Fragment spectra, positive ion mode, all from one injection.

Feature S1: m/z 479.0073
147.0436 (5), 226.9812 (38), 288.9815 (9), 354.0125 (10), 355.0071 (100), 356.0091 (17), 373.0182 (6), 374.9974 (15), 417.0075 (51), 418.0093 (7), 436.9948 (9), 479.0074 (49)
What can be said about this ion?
Ranked ion formulas (unconfirmed): C19H16BrN2O8+, score 0.13. Observed at 1.7 min.

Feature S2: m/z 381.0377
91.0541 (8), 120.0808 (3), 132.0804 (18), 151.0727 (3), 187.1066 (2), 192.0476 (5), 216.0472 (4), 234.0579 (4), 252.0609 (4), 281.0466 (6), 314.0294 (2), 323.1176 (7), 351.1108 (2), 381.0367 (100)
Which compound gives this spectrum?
Small ions: 132.0804 C9H10N+, 120.0808 C8H10N+, 91.0541 C7H7+. Commonly read as 120.0808 (phenylalanine immonium), 91.0541 (benzyl or tropylium), though other structures fit. Observed at 2.8 min.

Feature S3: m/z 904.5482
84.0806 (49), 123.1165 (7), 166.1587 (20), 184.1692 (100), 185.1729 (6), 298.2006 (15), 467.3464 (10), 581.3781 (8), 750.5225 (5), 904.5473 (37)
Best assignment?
Small ions: 166.1587 C11H20N+, 123.1165 C9H15+, 84.0806 C5H10N+. Commonly read as 84.0806 (lysine or pipecolate immonium), though other structures fit. Observed at 3.0 min.

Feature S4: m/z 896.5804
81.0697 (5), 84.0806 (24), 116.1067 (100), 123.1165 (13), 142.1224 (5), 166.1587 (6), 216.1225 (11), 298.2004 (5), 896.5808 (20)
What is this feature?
Small ions: 166.1587 C11H20N+, 142.1224 C8H16NO+, 123.1165 C9H15+, 116.1067 C6H14NO+, 84.0806 C5H10N+, 81.0697 C6H9+. Commonly read as 84.0806 (lysine or pipecolate immonium), though other structures fit. Observed at 3.2 min.

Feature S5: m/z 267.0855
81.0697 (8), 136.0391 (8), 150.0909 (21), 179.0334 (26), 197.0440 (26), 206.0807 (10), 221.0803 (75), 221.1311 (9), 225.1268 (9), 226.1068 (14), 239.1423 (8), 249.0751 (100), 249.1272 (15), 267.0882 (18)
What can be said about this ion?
Likely formula C13H14O6 ([M+H]+, ion C13H15O6+). Observed at 3.9 min.
Annotated peaks: m/z 81.0697 C6H9+; m/z 179.0334 C9H7O4+ loss of C4H8O2; m/z 197.0440 C9H9O5+ loss of C4H6O; m/z 221.0803 C12H13O4+ loss of CH2O2; m/z 249.0751 C13H13O5+ loss of H2O; m/z 267.0882 C13H15O6+ precursor

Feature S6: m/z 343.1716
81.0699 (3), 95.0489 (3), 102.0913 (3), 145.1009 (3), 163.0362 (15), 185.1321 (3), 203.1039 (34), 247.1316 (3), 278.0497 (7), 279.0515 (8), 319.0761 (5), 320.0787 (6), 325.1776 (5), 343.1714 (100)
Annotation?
Small ions: 145.1009 C11H13+, 102.0913 C5H12NO+, 95.0489 C6H7O+, 81.0699 C6H9+. Observed at 3.9 min.

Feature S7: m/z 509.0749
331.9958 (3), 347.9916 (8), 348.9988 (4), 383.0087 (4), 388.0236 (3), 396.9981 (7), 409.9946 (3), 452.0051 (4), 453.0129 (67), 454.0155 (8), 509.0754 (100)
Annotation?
Neutral losses: C4H8 to 453.0129. Ranked ion formulas (unconfirmed): C23H17N4O8S+, score 0.10. Observed at 4.5 min.

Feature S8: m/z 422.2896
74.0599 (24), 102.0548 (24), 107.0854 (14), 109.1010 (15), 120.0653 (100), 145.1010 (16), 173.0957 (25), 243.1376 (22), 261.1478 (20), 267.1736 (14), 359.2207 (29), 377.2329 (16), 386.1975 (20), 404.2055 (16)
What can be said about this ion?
Ion formula probably C24H40NO5+. Observed at 5.0 min.
Annotated peaks: m/z 74.0599 C3H8NO+; m/z 102.0548 C4H8NO2+; m/z 107.0854 C8H11+; m/z 109.1010 C8H13+; m/z 120.0653 C4H10NO3+; m/z 145.1010 C11H13+; m/z 173.0957 C12H13O+; m/z 261.1478 C16H21O3+; m/z 359.2207 C22H31O4+ loss of C2H9NO

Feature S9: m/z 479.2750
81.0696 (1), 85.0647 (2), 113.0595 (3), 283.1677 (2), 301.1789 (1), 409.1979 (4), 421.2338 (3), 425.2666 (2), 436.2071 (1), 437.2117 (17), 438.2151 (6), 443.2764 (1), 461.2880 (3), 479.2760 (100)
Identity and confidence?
Ion formula probably C25H39N2O7+. This scan alone may not settle the call. Observed at 5.2 min.

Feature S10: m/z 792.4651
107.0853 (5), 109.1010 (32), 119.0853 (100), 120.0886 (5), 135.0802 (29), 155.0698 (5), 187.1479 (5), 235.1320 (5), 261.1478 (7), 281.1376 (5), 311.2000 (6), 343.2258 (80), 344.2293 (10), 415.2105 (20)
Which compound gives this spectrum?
Small ions: 155.0698 C8H11O3+, 135.0802 C9H11O+, 119.0853 C9H11+, 109.1010 C8H13+, 107.0853 C8H11+. Observed at 5.7 min.

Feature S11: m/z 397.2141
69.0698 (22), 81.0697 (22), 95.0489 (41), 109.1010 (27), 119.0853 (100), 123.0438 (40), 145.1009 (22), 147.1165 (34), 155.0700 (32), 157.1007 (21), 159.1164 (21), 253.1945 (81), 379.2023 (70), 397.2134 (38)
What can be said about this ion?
Small ions: 159.1164 C12H15+, 157.1007 C12H13+, 155.0700 C8H11O3+, 147.1165 C11H15+, 145.1009 C11H13+, 123.0438 C7H7O2+, 119.0853 C9H11+, 109.1010 C8H13+, 95.0489 C6H7O+, 81.0697 C6H9+, 69.0698 C5H9+. Observed at 6.0 min.

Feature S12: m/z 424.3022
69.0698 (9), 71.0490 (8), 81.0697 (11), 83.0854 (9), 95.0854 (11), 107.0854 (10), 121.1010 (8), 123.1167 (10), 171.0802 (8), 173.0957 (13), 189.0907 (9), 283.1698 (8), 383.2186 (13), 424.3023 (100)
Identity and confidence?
Likely formula C22H43NO5 ([M+Na]+, ion C22H43NNaO5+). Another ion of the same compound would help confirm this. Observed at 6.3 min.
Annotated peaks: m/z 69.0698 C5H9+; m/z 71.0490 C4H7O+; m/z 81.0697 C6H9+; m/z 83.0854 C6H11+; m/z 95.0854 C7H11+; m/z 107.0854 C8H11+; m/z 123.1167 C9H15+; m/z 171.0802 C12H11O+; m/z 173.0957 C12H13O+; m/z 189.0907 C12H13O2+; m/z 424.3023 C22H43NNaO5+ precursor

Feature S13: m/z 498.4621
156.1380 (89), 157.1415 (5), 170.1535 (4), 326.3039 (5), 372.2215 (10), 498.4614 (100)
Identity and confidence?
Likely formula C29H59N3O3 ([M+H]+, ion C29H60N3O3+). Observed at 6.8 min.
Annotated peaks: m/z 156.1380 C9H18NO+; m/z 170.1535 C10H20NO+; m/z 326.3039 C20H40NO2+; m/z 498.4614 C29H60N3O3+ precursor

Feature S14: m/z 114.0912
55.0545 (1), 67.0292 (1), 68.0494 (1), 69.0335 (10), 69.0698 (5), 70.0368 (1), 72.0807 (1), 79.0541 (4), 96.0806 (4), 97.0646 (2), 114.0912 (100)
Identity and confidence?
[M+H]+ of C6H11NO, probably Caprolactam, OC1=NCCCCC1. Observed at 6.9 min.
Candidates, with the chance of each: Caprolactam, OC1=NCCCCC1 as [M+H]+ 0.76; Aminocaproic acid, NCCCCCC(=O)O as [M+H-H2O]+ 0.08; other 0.16
Annotated peaks: m/z 55.0545 C4H7+ loss of C2H5NO; m/z 68.0494 C4H6N+ loss of C2H6O; m/z 69.0335 C4H5O+ loss of C2H7N; m/z 69.0698 C5H9+ loss of CH3NO; m/z 72.0807 C4H10N+ loss of C2H2O; m/z 79.0541 C6H7+ loss of H2O + NH3; m/z 96.0806 C6H10N+ loss of H2O; m/z 97.0646 C6H9O+ loss of NH3; m/z 114.0912 C6H12NO+ precursor

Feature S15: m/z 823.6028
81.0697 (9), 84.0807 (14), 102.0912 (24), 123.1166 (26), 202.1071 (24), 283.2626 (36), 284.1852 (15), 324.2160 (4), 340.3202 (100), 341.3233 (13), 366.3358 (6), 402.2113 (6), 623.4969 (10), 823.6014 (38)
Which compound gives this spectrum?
Small ions: 123.1166 C9H15+, 102.0912 C5H12NO+, 84.0807 C5H10N+, 81.0697 C6H9+. Observed at 7.0 min.

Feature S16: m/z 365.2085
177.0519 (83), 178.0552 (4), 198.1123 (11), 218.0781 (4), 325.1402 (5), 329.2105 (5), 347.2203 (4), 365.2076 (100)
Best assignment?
Likely formula C22H30O3 ([M+Na]+, ion C22H30NaO3+). Observed at 7.1 min.
Annotated peaks: m/z 177.0519 C8H10NaO3+; m/z 329.2105 C21H29O3+ loss of CHNa; m/z 365.2076 C22H30NaO3+ precursor

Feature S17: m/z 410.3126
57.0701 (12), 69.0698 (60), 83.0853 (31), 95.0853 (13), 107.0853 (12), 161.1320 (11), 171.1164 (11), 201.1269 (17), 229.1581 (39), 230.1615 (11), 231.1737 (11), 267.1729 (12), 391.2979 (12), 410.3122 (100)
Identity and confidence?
Ion formula probably C28H41O2+. The selected precursor is its M+1 isotope peak. Observed at 8.3 min.

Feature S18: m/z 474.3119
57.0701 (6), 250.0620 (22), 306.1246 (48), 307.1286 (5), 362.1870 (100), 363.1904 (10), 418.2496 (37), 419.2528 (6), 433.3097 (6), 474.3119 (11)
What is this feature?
Ion formula probably C28H45NO3P+. Likely class: Benzene and substituted derivatives. Observed at 8.6 min.
Candidates for C28H44NO3P [M+H]+, with the chance of each: CC(C)(C)c1ccc(OP(N)(=O)Oc2ccc(C(C)(C)C)cc2C(C)(C)C)c(C(C)(C)C)c1 (in silico) 0.18; other 0.82
Annotated peaks: m/z 57.0701 C4H9+; m/z 250.0620 C12H13NO3P+; m/z 306.1246 C16H21NO3P+; m/z 362.1870 C20H29NO3P+; m/z 418.2496 C24H37NO3P+ loss of C4H8; m/z 474.3119 C28H45NO3P+ precursor

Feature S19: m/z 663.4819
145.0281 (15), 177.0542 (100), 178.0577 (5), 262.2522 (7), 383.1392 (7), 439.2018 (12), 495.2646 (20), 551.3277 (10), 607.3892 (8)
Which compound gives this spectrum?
Likely formula C39H66O8 ([M+H]+, ion C39H67O8+). This scan alone may not settle the call. Observed at 9.9 min.
Candidates for C39H66O8 [M+H]+, with the chance of each: COc1cc(C=CC(=O)OCCCCCCCCCCCCCCCCCCCCCCCCCC(=O)OCC(O)CO)ccc1O 0.42; other 0.58
Annotated peaks: m/z 145.0281 C9H5O2+; m/z 177.0542 C10H9O3+

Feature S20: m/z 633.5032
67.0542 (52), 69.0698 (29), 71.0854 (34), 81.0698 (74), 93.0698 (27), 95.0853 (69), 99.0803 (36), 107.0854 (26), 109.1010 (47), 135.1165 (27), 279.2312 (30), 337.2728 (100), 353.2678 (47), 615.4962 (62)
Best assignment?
Small ions: 135.1165 C10H15+, 109.1010 C8H13+, 107.0854 C8H11+, 99.0803 C6H11O+, 95.0853 C7H11+, 93.0698 C7H9+, 81.0698 C6H9+, 71.0854 C5H11+, 69.0698 C5H9+, 67.0542 C5H7+. Ranked ion formulas (unconfirmed): C37H70NaO6+, score 0.19. Observed at 10.2 min.

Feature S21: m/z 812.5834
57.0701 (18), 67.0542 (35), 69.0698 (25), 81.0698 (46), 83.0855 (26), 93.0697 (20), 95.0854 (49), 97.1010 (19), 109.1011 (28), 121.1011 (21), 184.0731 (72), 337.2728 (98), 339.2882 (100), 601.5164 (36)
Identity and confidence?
Small ions: 109.1011 C8H13+, 97.1010 C7H13+, 95.0854 C7H11+, 93.0697 C7H9+, 83.0855 C6H11+, 81.0698 C6H9+, 69.0698 C5H9+, 67.0542 C5H7+, 57.0701 C4H9+. Observed at 10.4 min.

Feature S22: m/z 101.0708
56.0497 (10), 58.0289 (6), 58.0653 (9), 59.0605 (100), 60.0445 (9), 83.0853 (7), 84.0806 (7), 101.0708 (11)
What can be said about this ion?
Likely formula C4H8N2O ([M+H]+, ion C4H9N2O+). Observed at 11.1 min.
Candidates for C4H8N2O [M+H]+, with the chance of each: CC(=O)N(C)C=N (in silico) 0.20; other 0.80
Annotated peaks: m/z 56.0497 C3H6N+ loss of CH3NO; m/z 58.0289 C2H4NO+ loss of C2H5N; m/z 58.0653 C3H8N+ loss of HNCO; m/z 59.0605 C2H7N2+ loss of C2H2O; m/z 60.0445 C2H6NO+ loss of C2H3N; m/z 101.0708 C4H9N2O+ precursor

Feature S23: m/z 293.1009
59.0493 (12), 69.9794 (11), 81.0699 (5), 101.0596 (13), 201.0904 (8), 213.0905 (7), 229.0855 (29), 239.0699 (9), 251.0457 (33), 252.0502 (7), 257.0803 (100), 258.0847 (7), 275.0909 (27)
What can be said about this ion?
[M+H]+ of C15H16O6, probably Altenuene, COc1cc(O)c2c(c1)C1=CC(O)C(O)CC1(C)OC2=O. Observed at 11.4 min.
Candidates for C15H16O6 [M+H]+, with the chance of each: Altenuene, COc1cc(O)c2c(c1)C1=CC(O)C(O)CC1(C)OC2=O 0.88; other 0.12
Annotated peaks: m/z 59.0493 C3H7O+; m/z 81.0699 C6H9+; m/z 101.0596 C5H9O2+; m/z 201.0904 C13H13O2+ loss of C2H4O4; m/z 213.0905 C14H13O2+ loss of CH4O4; m/z 229.0855 C14H13O3+ loss of CH2O2 + H2O; m/z 239.0699 C15H11O3+ loss of 3 H2O; m/z 257.0803 C15H13O4+ loss of 2 H2O; m/z 275.0909 C15H15O5+ loss of H2O

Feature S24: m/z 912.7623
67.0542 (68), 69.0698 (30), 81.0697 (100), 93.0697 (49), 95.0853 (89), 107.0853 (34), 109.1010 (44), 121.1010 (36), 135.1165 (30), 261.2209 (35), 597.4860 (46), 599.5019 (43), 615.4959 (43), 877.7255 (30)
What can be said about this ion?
Ion formula probably C57H102NO7+. Observed at 12.0 min.
Annotated peaks: m/z 67.0542 C5H7+; m/z 69.0698 C5H9+; m/z 81.0697 C6H9+; m/z 93.0697 C7H9+; m/z 95.0853 C7H11+; m/z 107.0853 C8H11+; m/z 109.1010 C8H13+; m/z 135.1165 C10H15+; m/z 261.2209 C18H29O+; m/z 597.4860 C39H65O4+; m/z 599.5019 C39H67O4+; m/z 615.4959 C39H67O5+; m/z 877.7255 C57H97O6+ loss of H2O + NH3

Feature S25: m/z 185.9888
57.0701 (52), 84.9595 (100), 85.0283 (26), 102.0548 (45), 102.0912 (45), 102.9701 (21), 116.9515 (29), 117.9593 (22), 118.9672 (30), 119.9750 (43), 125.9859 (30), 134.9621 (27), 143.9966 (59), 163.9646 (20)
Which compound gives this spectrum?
Not annotated. Observed at 12.2 min.

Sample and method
Organism: Alternaria
Instrument: Q Exactive
Preparation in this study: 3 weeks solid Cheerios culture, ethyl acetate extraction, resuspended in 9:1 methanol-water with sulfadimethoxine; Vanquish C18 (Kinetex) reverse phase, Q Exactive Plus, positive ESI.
Time: 3 weeks
Method: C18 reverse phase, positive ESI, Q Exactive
Material: fungal culture extract
Extract: ethyl acetate
Title: Chemical and Genetic Fungal Diversity
Keywords: LCMS, ALTERNARIA
Accession: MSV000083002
